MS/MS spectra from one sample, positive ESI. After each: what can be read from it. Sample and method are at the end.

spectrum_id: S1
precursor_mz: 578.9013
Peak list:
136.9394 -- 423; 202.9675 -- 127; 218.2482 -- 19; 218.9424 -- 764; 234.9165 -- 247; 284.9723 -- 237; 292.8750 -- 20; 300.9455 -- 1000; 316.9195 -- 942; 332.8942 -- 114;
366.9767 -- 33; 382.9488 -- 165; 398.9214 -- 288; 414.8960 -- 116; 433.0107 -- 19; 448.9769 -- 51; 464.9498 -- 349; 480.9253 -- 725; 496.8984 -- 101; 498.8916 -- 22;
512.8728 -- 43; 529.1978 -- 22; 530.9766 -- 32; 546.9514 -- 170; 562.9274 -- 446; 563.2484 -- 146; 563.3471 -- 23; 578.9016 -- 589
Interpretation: Reads as inorganic or metal-containing ion. Confidence 0.80. Retention 0.4 min.

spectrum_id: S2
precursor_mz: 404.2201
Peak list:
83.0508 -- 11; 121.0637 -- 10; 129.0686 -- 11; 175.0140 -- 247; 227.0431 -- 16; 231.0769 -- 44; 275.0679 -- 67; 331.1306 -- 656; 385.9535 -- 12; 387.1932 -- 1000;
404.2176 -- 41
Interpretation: Reads as metal adduct ion. Confidence 0.57. Retention 0.8 min.

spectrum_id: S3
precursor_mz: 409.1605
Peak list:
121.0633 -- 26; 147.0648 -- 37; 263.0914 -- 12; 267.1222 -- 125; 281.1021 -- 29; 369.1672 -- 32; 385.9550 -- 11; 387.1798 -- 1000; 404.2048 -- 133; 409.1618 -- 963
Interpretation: The ion is C22H26NaO6+. This ion alone may not settle the call. Much of the strong signal is not assigned to this ion. Retention 0.5 min.

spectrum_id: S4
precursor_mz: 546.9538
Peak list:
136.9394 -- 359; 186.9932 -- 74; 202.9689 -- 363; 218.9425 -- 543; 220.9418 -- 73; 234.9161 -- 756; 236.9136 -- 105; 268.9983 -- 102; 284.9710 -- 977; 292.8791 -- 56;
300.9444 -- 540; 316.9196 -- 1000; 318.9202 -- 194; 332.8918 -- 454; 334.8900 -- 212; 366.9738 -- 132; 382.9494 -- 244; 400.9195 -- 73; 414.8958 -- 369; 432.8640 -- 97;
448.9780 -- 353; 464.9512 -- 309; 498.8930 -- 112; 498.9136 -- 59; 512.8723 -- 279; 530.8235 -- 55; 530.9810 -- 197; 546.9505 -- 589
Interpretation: Reads as inorganic or metal-containing ion. Confidence 0.80. Retention 0.4 min.

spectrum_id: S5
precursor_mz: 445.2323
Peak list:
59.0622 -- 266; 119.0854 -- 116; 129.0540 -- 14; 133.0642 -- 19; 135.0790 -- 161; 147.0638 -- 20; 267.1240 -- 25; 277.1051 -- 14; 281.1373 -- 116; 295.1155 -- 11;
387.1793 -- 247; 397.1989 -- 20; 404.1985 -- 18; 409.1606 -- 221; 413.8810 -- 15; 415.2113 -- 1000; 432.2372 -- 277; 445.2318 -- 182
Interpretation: The ion is C24H33N2O6+. This ion alone may not settle the call. Retention 0.5 min.

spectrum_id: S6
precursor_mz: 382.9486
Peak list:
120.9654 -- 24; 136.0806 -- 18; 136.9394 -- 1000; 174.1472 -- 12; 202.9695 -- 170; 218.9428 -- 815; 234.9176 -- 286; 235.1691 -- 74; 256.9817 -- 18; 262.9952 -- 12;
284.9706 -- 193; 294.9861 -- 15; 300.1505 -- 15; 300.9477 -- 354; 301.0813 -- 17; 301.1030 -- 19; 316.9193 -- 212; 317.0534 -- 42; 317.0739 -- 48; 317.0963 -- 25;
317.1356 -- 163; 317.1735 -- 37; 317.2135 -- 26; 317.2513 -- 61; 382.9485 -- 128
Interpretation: Reads as inorganic or metal-containing ion. Confidence 0.80. Retention 0.5 min.

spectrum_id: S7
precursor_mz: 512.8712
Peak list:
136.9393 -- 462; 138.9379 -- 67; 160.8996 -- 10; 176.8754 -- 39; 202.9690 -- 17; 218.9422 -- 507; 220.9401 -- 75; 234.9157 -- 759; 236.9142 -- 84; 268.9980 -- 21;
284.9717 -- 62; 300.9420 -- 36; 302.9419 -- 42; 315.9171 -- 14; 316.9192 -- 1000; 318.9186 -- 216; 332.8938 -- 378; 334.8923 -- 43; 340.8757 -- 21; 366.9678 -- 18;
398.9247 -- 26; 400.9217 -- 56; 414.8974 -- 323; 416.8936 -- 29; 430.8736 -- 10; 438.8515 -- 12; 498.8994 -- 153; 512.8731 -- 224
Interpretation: Reads as inorganic or metal-containing ion. Confidence 0.80. Retention 0.4 min.

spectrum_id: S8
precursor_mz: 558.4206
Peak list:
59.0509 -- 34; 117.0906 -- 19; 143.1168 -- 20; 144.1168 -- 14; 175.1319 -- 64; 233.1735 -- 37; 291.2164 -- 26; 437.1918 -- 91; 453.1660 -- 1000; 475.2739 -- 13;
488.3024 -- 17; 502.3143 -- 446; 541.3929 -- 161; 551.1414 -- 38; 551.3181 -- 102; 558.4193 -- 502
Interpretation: Tentative composition C27H60NO10+. This scan alone may not settle the call. Much of the strong signal is not assigned to this ion. Retention 0.6 min.

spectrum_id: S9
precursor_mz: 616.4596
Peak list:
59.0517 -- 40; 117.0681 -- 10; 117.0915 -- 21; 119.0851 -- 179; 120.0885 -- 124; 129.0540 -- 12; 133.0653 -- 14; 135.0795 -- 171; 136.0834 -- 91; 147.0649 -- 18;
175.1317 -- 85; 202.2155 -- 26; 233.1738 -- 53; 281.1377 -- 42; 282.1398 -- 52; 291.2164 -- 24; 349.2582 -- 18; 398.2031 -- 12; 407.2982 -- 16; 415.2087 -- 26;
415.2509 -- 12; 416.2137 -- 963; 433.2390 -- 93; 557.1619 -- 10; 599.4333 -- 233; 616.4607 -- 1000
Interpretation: Tentative composition C30H66NO11+. This scan alone may not settle the call. Retention 0.7 min.

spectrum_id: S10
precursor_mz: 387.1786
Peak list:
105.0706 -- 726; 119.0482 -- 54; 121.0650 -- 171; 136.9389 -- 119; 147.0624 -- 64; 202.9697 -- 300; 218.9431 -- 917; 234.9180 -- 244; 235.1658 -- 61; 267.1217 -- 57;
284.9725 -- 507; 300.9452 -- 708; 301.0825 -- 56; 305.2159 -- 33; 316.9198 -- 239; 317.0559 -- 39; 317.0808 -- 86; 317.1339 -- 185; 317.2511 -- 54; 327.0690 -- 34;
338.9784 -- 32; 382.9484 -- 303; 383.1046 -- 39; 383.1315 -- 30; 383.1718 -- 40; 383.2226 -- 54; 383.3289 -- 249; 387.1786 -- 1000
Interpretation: Tentative composition C22H27O6+. Much of the strong signal is not assigned to this ion. Retention 0.5 min.

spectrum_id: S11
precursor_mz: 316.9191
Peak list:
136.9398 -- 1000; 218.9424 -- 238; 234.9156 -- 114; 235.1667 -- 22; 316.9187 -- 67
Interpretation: Reads as salt cluster ion (C4H9O8PNaK2+). Confidence 0.97. Retention 0.5 min.

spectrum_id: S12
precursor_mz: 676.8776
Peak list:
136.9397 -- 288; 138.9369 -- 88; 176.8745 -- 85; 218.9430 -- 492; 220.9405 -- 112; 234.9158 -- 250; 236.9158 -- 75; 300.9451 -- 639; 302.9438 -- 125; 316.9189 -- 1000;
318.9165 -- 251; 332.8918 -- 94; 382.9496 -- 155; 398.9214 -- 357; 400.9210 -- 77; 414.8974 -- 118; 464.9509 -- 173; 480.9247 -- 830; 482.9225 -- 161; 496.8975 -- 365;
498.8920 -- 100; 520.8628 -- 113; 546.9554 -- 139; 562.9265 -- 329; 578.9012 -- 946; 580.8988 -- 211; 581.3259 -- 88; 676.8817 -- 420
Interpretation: Reads as inorganic or metal-containing ion. Confidence 0.80. Retention 0.5 min.

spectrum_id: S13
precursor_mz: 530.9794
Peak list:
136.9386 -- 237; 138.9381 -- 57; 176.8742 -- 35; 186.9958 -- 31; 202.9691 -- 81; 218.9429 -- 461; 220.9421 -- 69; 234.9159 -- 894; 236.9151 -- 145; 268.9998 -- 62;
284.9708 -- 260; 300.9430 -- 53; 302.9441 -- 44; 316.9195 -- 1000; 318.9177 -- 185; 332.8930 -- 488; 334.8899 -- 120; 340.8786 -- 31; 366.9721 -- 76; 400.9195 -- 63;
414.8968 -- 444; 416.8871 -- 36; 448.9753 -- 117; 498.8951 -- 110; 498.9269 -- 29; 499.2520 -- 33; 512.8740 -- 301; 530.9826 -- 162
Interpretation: Reads as inorganic or metal-containing ion. Confidence 0.80. Retention 0.4 min.

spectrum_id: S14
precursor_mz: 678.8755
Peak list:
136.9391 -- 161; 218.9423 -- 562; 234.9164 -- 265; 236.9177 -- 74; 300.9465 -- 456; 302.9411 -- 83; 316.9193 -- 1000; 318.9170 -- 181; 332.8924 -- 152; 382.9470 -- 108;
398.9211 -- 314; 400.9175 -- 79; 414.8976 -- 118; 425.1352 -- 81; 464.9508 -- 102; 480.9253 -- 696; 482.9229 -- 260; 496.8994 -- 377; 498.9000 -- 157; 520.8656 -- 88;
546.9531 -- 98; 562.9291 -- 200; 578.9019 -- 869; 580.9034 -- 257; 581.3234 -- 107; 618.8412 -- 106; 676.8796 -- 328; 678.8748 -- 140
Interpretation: Reads as inorganic or metal-containing ion. Confidence 0.80. Retention 0.5 min.

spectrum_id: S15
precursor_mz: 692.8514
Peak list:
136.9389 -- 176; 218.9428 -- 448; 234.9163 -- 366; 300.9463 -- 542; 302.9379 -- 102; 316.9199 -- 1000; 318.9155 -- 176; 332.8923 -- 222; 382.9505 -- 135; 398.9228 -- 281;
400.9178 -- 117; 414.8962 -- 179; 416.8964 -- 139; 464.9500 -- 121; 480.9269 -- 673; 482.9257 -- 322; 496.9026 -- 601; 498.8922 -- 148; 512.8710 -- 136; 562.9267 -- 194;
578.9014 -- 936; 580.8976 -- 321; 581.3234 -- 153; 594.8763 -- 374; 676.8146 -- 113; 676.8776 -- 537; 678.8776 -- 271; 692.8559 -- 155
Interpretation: Reads as inorganic or metal-containing ion. This scan alone may not settle the call. Confidence 0.78. Retention 0.5 min.

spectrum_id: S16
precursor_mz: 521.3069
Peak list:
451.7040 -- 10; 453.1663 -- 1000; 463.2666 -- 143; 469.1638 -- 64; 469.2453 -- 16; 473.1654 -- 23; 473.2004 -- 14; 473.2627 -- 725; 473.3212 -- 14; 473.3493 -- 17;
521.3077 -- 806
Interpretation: Tentative composition C24H50KO9+. This scan alone may not settle the call. Much of the strong signal is not assigned to this ion. Retention 0.5 min.

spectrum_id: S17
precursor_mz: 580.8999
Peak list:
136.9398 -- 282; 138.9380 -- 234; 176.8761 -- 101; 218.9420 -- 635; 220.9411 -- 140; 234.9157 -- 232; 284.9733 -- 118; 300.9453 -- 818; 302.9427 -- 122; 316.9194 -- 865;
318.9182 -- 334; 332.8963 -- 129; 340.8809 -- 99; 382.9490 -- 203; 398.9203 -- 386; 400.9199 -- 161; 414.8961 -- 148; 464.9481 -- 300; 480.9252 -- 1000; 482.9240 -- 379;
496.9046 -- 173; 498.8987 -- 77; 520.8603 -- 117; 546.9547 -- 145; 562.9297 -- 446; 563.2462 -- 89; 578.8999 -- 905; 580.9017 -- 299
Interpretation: Reads as inorganic or metal-containing ion. Confidence 0.80. Retention 0.4 min.

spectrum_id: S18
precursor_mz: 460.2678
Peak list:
107.0852 -- 17; 119.0857 -- 603 <C9H11+>; 129.0537 -- 16; 133.0644 -- 19; 135.0801 -- 206 <C9H11O+>; 147.0648 -- 18; 281.1379 -- 114 <C15H21O5+>; 295.1172 -- 19; 397.2002 -- 18; 415.2115 -- 1000 <C24H31O6+ (C2H7N lost)>;
431.3148 -- 10; 443.2062 -- 12; 460.2689 -- 882 <C26H38NO6+ (precursor)>
Interpretation: Tentative composition C26H38NO6+. Confidence 0.59. Retention 0.8 min.

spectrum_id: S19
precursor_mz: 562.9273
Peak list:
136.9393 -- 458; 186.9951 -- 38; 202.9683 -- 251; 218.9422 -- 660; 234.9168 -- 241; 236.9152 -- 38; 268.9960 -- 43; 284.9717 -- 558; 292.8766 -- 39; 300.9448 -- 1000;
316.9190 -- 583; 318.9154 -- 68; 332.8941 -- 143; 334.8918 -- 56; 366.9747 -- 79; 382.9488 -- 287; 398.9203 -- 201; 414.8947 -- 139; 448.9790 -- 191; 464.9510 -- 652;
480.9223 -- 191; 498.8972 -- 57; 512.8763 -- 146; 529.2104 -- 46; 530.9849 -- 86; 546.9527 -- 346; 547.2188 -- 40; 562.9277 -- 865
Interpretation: Reads as inorganic or metal-containing ion. Confidence 0.80. Retention 0.4 min.

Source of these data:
Source: Homo sapiens
This injection: material: plasma
Dataset: Metabolomics Workbench ST000668 - GNPS - Diet manipulation on the lipidome
